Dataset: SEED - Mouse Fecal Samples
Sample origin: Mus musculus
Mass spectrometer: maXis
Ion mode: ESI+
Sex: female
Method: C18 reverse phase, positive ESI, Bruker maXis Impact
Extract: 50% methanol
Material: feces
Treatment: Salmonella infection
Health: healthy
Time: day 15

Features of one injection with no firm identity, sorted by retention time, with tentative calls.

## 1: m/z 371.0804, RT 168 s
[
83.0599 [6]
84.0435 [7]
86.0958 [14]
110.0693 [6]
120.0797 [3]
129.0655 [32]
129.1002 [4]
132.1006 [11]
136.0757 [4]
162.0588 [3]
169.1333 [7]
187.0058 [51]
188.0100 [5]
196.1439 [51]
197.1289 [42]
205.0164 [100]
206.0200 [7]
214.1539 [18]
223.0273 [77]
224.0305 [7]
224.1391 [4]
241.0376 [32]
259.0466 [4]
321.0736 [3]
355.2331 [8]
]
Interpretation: Low-mass fragments fit 169.1333 C9H17N2O+, 129.0655 C5H9N2O2+, 86.0958 C5H12N+, 84.0435 C4H6NO+, 83.0599 C4H7N2+. No confident formula. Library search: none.

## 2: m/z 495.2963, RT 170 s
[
84.0802 [8] C5H10N+
86.0967 [5] C5H12N+
100.0745 [5] C5H10NO+
110.0706 [5] C5H8N3+
112.1111 [10] C7H14N+
120.0798 [9] C8H10N+
129.1043 [3]
129.1369 [3]
130.0855 [4] C6H12NO2+
136.0746 [4] C8H10NO+
155.1183 [13]
156.0758 [4] C6H10N3O2+
169.1332 [5] C9H17N2O+
225.0898 [8] C15H13O2+
253.0866 [5] C19H11N+•
271.1020 [3]
324.1578 [4] C20H22NO3+
350.1776 [5] C25H22N2+•
421.2126 [10]
422.2122 [6]
438.2395 [4]
452.2523 [6] C26H34N3O4+ (C2H5N lost)
453.2600 [6] C26H35N3O4+•
466.2726 [29]
467.2719 [13]
478.2695 [17] C28H36N3O4+ (NH3 lost)
479.2747 [6]
495.2964 [100] C28H39N4O4+ (precursor)
]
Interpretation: Ion C28H39N4O4+, likely [M+H]+ of C28H38N4O4; structure open. (p = 0.91).
Ranked candidates for C28H38N4O4 [M+H]+: O=C1CC2NCCCNCCCCN(CCCN1)C(=O)CCc1ccc(O)c(c1)Oc1ccc2cc1 (in silico), p=14% | O=C1CC2NCCCNCCCCN(CCCN1)C(=O)C(Cc1ccc(O)cc1)c1cc2ccc1O (in silico), p=3% | something else, p=83%

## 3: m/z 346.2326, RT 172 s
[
84.0800 [4] C5H10N+
86.0960 [25] C5H12N+
101.0689 [7]
110.0699 [7] C5H8N3+
114.0629 [6]
120.0813 [6]
122.0670 [3]
126.0941 [6]
126.1297 [4]
129.1019 [3]
130.0872 [4]
142.1223 [23] C8H16NO+
143.1172 [10] C7H15N2O+
144.0798 [4]
146.0567 [5]
187.1435 [100] C9H19N2O2+
188.0689 [3]
188.1443 [6]
189.0758 [3]
192.0661 [4]
215.1374 [4] C10H19N2O3+
263.0714 [5]
]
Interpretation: [M+H]+ of C16H31N3O5; a weak lead is Thr-Leu-Ile, CCC(C)C(NC(=O)C(CC(C)C)NC(=O)C(N)C(C)O)C(=O)O or something close to it. Likely class: Polypeptides. (p = 0.50).
Ranked candidates for C16H31N3O5 [M+H]+: Thr-Ile-Leu, CCC(C)C(NC(=O)C(N)C(C)O)C(=O)NC(CC(C)C)C(=O)O, p=10% | Thr-Ile-Ile, CCC(C)C(NC(=O)C(NC(=O)C(N)C(C)O)C(C)CC)C(=O)O, p=8% | Thr-Leu-Ile, CCC(C)C(NC(=O)C(CC(C)C)NC(=O)C(N)C(C)O)C(=O)O, p=5% | Thr-Leu-Leu, CC(C)CC(NC(=O)C(CC(C)C)NC(=O)C(N)C(C)O)C(=O)O, p=4% | something else, p=73%

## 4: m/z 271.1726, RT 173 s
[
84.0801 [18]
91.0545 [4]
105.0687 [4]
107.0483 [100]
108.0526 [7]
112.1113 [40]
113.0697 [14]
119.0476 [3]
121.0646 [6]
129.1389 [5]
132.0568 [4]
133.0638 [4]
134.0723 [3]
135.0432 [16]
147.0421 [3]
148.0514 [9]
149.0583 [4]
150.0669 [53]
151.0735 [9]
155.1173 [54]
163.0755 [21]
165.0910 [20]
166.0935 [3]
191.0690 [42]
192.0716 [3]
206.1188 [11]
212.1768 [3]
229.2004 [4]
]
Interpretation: Low-mass fragments fit 112.1113 C7H14N+, 84.0801 C5H10N+. Possible markers: 84.0801 (lysine or pipecolate immonium). No confident formula. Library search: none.

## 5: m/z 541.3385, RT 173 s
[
112.1115 [8] C7H14N+
129.1384 [15] C7H17N2+
151.0748 [6] C9H11O2+
155.1164 [4] C8H15N2O+
163.0748 [2]
191.0696 [66] C11H11O3+
192.0730 [10]
206.1169 [7] C12H16NO2+
247.1463 [4] C19H19+
248.1281 [13] C14H18NO3+
277.1915 [6]
303.1684 [5] C17H23N2O3+
319.2014 [7] C18H27N2O3+
320.2042 [2]
351.2733 [3]
360.2292 [4]
362.2425 [10] C20H32N3O3+
363.2471 [2]
377.2552 [25] C25H33N2O+
378.2551 [5]
393.2874 [4] C26H37N2O+
458.2675 [4]
459.2675 [2]
467.2566 [2]
524.3154 [6]
541.3383 [100] C30H45N4O5+ (precursor)
]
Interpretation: Ion C30H45N4O5+, likely [M+H]+ of C30H44N4O5; structure open. (p = 0.73)

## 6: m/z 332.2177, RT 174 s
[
86.0961 [48] C5H12N+
87.0990 [3]
110.0706 [3]
128.1061 [19] C7H14NO+
173.1281 [100] C8H17N2O2+
174.1328 [5]
175.0739 [5] C11H11O2+
]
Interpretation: [M+H]+ of C15H29N3O5; a weak lead is Ser-Ile-Leu, CCC(C)C(NC(=O)C(N)CO)C(=O)NC(CC(C)C)C(=O)O or something close to it. Likely class: Carboxylic acids and derivatives. (p = 0.51).
Ranked candidates for C15H29N3O5 [M+H]+: Ser-Ile-Ile, CCC(C)C(NC(=O)C(NC(=O)C(N)CO)C(C)CC)C(=O)O, p=16% | Ser-Ile-Leu, CCC(C)C(NC(=O)C(N)CO)C(=O)NC(CC(C)C)C(=O)O, p=10% | Ser-Leu-Leu, CC(C)CC(NC(=O)C(CC(C)C)NC(=O)C(N)CO)C(=O)O, p=4% | Ser-Leu-Ile, CCC(C)C(NC(=O)C(CC(C)C)NC(=O)C(N)CO)C(=O)O, p=4% | something else, p=66%

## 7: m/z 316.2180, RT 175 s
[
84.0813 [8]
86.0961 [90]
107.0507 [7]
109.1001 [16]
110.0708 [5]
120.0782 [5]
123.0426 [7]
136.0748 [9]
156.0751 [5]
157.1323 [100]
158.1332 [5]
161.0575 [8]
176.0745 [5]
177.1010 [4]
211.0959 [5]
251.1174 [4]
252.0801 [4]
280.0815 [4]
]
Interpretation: Low-mass fragments fit 109.1001 C8H13+, 86.0961 C5H12N+. Possible markers: 86.0961 (leucine or isoleucine immonium). No confident formula. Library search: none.

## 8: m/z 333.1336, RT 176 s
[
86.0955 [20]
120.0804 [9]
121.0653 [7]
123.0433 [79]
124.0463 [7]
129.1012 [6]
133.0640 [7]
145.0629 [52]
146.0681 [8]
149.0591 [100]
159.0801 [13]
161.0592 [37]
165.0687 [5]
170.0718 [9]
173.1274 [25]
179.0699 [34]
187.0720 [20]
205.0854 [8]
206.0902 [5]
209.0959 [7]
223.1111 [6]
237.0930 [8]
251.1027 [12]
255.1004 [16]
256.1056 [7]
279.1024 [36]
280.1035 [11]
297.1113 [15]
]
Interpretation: Mass differences fit 2 H2O to 297.1113. Low-mass fragments fit 120.0804 C8H10N+, 86.0955 C5H12N+. Possible markers: 86.0955 (leucine or isoleucine immonium). No confident formula. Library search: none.

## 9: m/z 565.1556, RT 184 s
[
295.0596 [35] C17H11O5+
307.0599 [24] C18H11O5+
325.0703 [51] C18H13O6+
337.0700 [37] C19H13O6+
349.0706 [49]
355.0807 [18] C19H15O7+
361.0708 [22]
379.0810 [85]
380.0851 [21]
391.0813 [81]
392.0849 [21]
403.0808 [23] C23H15O7+
409.0913 [100]
410.0949 [26]
421.0916 [17] C23H17O8+
427.1021 [71] C22H19O9+
428.1048 [19]
433.0912 [36] C24H17O8+
445.0931 [17] C18H21O13+
457.1046 [16]
463.1019 [20] C25H19O9+
475.1071 [16] C19H23O14+ (C7H6 lost)
481.1125 [38] C25H21O10+ (CH8O4 lost)
493.1131 [22] C26H21O10+ (H8O4 lost)
499.1226 [21] C25H23O11+ (CH6O3 lost)
511.1227 [61] C26H23O11+ (3 H2O lost)
512.1263 [17]
529.1340 [27] C26H25O12+ (2 H2O lost)
]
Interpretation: The ion is C26H29O14+. Likely class: Flavonoids. (p = 1.00)

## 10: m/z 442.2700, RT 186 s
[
84.0797 [5] C5H10N+
86.0972 [5]
107.0477 [16]
110.0683 [7]
116.0711 [6]
120.0810 [9] C8H10N+
127.0379 [4] C6H7O3+
129.0997 [5]
136.0769 [7]
140.1054 [4]
142.0887 [4]
149.0598 [7] C9H9O2+
175.0839 [4]
185.1278 [4] C9H17N2O2+
187.1065 [11] C8H15N2O3+
205.1329 [22] C12H17N2O+
206.1177 [100] C12H16NO2+
207.1197 [12]
211.1121 [4]
217.0782 [6]
223.1439 [7] C12H19N2O2+
268.1299 [5]
276.2058 [11] C16H26N3O+
277.1929 [14] C21H25+
294.2205 [9] C21H28N+
357.0934 [4]
425.2568 [9]
442.2698 [32] C25H36N3O4+ (precursor)
]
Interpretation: Ion C25H36N3O4+, likely [M+H]+ of C25H35N3O4; structure open. Likely class: Phenols. (p = 0.80).
Ranked candidates for C25H35N3O4 [M+H]+: NCCCCN(CCCNC(=O)CCc1ccc(O)cc1)C(=O)CCc1ccc(O)cc1 (in silico), p=13% | O=C(CCc1ccc(O)cc1)NCCCCNCCCNC(=O)CCc1ccc(O)cc1 (in silico), p=5% | something else, p=82%

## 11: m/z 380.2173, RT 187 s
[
84.0842 [5]
86.0950 [21]
101.0679 [4]
110.0688 [6]
116.0685 [6]
120.0790 [12]
124.0400 [3]
124.1115 [6] C8H14N+
126.1288 [5]
130.0673 [3]
130.0858 [3]
136.0738 [7]
137.0593 [4] C8H9O2+
142.1215 [14] C8H16NO+
143.1200 [5]
156.0790 [4]
162.0541 [4]
162.0978 [3]
166.0837 [4]
169.1314 [7]
175.1182 [4]
187.1436 [100] C9H19N2O2+
188.1456 [10]
190.0866 [4]
310.1469 [3]
313.1416 [4]
373.1760 [4]
378.2346 [3]
]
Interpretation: Ion C19H30N3O5+, likely [M+H]+ of C19H29N3O5; structure open. Likely class: Polypeptides. This scan alone may not settle the call. (p = 0.92).
Ranked candidates for C19H29N3O5 [M+H]+: Thr-Leu-Phe, CC(C)CC(NC(=O)C(N)C(C)O)C(=O)NC(Cc1ccccc1)C(=O)O, p=6% | Thr-Ile-Phe, CCC(C)C(NC(=O)C(N)C(C)O)C(=O)NC(Cc1ccccc1)C(=O)O, p=4% | something else, p=90%

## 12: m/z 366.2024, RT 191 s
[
84.0826 [6]
86.0961 [38] C5H12N+
87.0518 [7]
109.1014 [6] C8H13+
110.0714 [17] C5H8N3+
120.0794 [21] C8H10N+
121.0821 [7]
124.0765 [7]
128.1063 [14] C7H14NO+
136.0750 [6] C8H10NO+
137.0666 [5]
152.0711 [22]
155.0856 [7] C12H11+
159.1126 [6] C7H15N2O2+
166.0540 [6]
166.0870 [8]
170.0627 [7]
171.1152 [6] C13H15+
173.1282 [100] C8H17N2O2+
174.1306 [7]
194.0814 [9]
201.1217 [6] C9H17N2O3+
251.1196 [8]
264.1019 [7]
283.0631 [6]
321.2031 [6]
332.2136 [6]
364.1795 [6]
]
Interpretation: [M+H]+ of C18H27N3O5; a weak lead is Ser-Leu-Phe, CC(C)CC(NC(=O)C(N)CO)C(=O)NC(Cc1ccccc1)C(=O)O or something close to it. (p = 0.50).
Ranked candidates for C18H27N3O5 [M+H]+: Ser-Leu-Phe, CC(C)CC(NC(=O)C(N)CO)C(=O)NC(Cc1ccccc1)C(=O)O, p=23% | Leu-Ser-Phe, CC(C)CC(N)C(=O)NC(CO)C(=O)NC(Cc1ccccc1)C(=O)O, p=20% | Ser-Ile-Phe, CCC(C)C(NC(=O)C(N)CO)C(=O)NC(Cc1ccccc1)C(=O)O, p=9% | CC(C)CC(NC(=O)C(O)CN)C(=O)NC(Cc1ccccc1)C(=O)O, p=7% | something else, p=41%

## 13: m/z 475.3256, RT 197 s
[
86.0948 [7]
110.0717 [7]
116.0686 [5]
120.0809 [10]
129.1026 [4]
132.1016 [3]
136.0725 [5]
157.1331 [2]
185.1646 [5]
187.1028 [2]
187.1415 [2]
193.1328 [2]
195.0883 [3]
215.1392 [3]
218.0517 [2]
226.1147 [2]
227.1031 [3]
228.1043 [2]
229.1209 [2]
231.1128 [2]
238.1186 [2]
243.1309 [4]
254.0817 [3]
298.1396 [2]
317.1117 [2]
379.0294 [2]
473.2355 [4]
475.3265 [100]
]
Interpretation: Low-mass fragments fit 157.1331 C8H17N2O+, 132.1016 C6H14NO2+, 120.0809 C8H10N+. Possible markers: 120.0809 (phenylalanine immonium). No confident formula. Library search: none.

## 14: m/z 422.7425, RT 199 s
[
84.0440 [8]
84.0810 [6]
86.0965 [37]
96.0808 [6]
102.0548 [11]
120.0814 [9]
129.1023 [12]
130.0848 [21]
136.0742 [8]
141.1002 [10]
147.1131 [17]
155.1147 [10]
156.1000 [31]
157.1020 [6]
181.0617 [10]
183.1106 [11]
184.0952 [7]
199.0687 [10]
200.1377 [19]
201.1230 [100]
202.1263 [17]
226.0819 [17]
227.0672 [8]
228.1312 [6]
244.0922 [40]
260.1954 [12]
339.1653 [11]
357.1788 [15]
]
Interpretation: Low-mass fragments fit 129.1023 C6H13N2O+, 102.0548 C4H8NO2+, 96.0808 C6H10N+, 86.0965 C5H12N+, 84.0810 C5H10N+, 84.0440 C4H6NO+. Possible markers: 86.0965 (leucine or isoleucine immonium). No confident formula. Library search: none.

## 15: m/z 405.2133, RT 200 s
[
85.0389 [9] C3H5N2O+
86.0960 [6] C5H12N+
87.0545 [4] C3H7N2O+
110.0688 [9]
115.0493 [60] C4H7N2O2+
120.0797 [19] C8H10N+
130.0647 [16] C9H8N+
132.0802 [94] C9H10N+
133.0841 [15]
136.0742 [7] C8H10NO+
144.0798 [11] C10H10N+
158.0838 [21] C10H10N2+•
159.0905 [94] C10H11N2+
160.0955 [5]
169.0748 [13] C11H9N2+
170.0598 [27] C11H8NO+
183.0906 [18] C12H11N2+
187.0857 [94] C11H11N2O+
188.0876 [11]
199.0853 [7] C12H11N2O+
201.1021 [14] C12H13N2O+
228.1161 [5]
229.0965 [10] C13H13N2O2+
246.1233 [100] C13H16N3O2+
247.1261 [12]
274.1161 [16] C14H16N3O3+
301.1515 [16]
318.1824 [4]
]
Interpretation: [M+H]+ of C20H28N4O5; a weak lead is CCC(C)C(NC(=O)C(Cc1c[nH]c2ccccc12)NC(=O)C(N)CO)C(=O)O or something close to it. Likely class: Carboxylic acids and derivatives. (p = 0.52).
Ranked candidates for C20H28N4O5 [M+H]+: CCC(C)C(NC(=O)C(Cc1c[nH]c2ccccc12)NC(=O)C(N)CO)C(=O)O, p=18% | CC(C)CC(NC(=O)C(Cc1c[nH]c2ccccc12)NC(=O)C(N)CO)C(=O)O, p=10% | something else, p=72%

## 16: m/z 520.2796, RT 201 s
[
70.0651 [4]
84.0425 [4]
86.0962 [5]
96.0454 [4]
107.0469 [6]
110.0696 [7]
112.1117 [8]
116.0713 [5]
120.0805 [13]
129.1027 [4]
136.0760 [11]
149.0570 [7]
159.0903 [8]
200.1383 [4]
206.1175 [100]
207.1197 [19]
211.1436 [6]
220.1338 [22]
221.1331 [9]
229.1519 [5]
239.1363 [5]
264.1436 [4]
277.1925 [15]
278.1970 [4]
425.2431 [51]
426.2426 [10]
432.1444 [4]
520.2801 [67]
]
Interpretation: Low-mass fragments fit 159.0903 C10H11N2+, 120.0805 C8H10N+, 112.1117 C7H14N+, 86.0962 C5H12N+. No confident formula. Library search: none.

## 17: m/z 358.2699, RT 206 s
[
84.0794 [6] C5H10N+
86.0959 [100] C5H12N+
87.1003 [6]
96.0788 [6]
120.0781 [7]
132.1003 [8] C6H14NO2+
158.0607 [5]
164.0665 [5] C4H10N3O4+
165.0203 [5]
165.0708 [7]
179.0211 [6]
185.0591 [7] C12H9O2+
188.0329 [7]
195.0886 [6]
197.0401 [5]
197.1010 [6]
199.1792 [38] C11H23N2O+
200.1864 [10]
227.1746 [9] C12H23N2O2+
239.1143 [6]
245.1824 [11]
255.0893 [7]
267.0768 [5]
313.1571 [7]
337.1067 [6]
343.1715 [6]
]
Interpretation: Ion C18H36N3O4+, likely [M+H]+ of C18H35N3O4; structure open. (p = 0.93).
Ranked candidates for C18H35N3O4 [M+H]+: Leu-leu-leu, CC(C)CC(N)C(=O)NC(CC(C)C)C(=O)NC(CC(C)C)C(=O)O, p=15% | Ile-Ile-Ile, CCC(C)C(N)C(=O)NC(C(=O)NC(C(=O)O)C(C)CC)C(C)CC, p=4% | something else, p=81%

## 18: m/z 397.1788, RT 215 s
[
148.0748 [14] C9H10NO+
176.1066 [17] C11H14NO+
192.1376 [18] C12H18NO+
193.1420 [3]
216.1382 [18] C14H18NO+
234.1483 [100] C14H20NO2+
235.1520 [16]
]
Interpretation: Ion formula probably C19H29N2O5S+. (p = 0.56)

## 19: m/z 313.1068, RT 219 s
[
107.0493 [7] C7H7O+
145.0651 [6]
173.0593 [9] C11H9O2+
179.0839 [6] C14H11+
183.0776 [5]
193.1020 [8]
197.0961 [12] C14H13O+
203.0864 [5]
207.0808 [21]
208.0826 [4]
210.0657 [11] C14H10O2+•
211.0713 [5]
221.0952 [40] C16H13O+ (C2H4O4 lost)
222.1022 [6]
225.0909 [52] C15H13O2+ (C3H4O3 lost)
226.0941 [10]
239.1055 [5] C16H15O2+ (C2H2O3 lost)
249.0900 [62] C17H13O2+ (CH2O2 + H2O lost)
250.0945 [12]
253.0862 [13]
267.1008 [100] C17H15O3+ (CH2O2 lost)
268.1037 [15]
269.1069 [4]
271.0959 [6] C16H15O4+ (C2H2O lost)
277.0855 [22] C18H13O3+ (2 H2O lost)
278.0887 [5]
295.0963 [27] C18H15O4+ (H2O lost)
296.1008 [6]
]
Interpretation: Ion C18H17O5+, likely [M+H]+ of C18H16O5; structure open. (p = 0.90)
